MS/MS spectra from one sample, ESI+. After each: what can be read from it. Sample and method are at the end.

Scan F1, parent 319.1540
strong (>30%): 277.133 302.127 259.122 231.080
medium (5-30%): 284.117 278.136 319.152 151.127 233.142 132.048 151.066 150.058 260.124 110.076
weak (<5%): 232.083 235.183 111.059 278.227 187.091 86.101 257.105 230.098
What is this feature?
Ion formula probably C14H19N6O3+. This scan alone may not settle the call. Estimated probability 0.66. Observed at 173 s.
Annotated peaks: 231.080 C12H11N2O3+ loss of C2H8N4; 233.142 C12H17N4O+ loss of C2H2N2O2; 259.122 C13H15N4O2+ loss of CH4N2O; 277.133 C13H17N4O3+ loss of CH2N2; 284.117 C14H14N5O2+ loss of H2O + NH3; 302.127 C14H16N5O3+ loss of NH3; 319.152 C14H19N6O3+ (precursor)

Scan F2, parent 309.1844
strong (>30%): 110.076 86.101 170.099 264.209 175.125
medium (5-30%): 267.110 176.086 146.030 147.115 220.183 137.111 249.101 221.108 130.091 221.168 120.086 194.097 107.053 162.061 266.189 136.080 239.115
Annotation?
Ion formula probably C16H25N2O4+. This scan alone may not settle the call. Some main peaks are unassigned, so the spectrum may be mixed. Observed at 174 s.

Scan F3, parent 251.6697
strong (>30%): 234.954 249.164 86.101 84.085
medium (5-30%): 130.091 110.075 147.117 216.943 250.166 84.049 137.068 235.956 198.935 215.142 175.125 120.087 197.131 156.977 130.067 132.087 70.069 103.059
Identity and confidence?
Unknown. Observed at 172 s.

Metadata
Acquired on: impact
Run details: run type: pooled QC; method: LC-MS C18 positive ESI, maXis Impact
Repository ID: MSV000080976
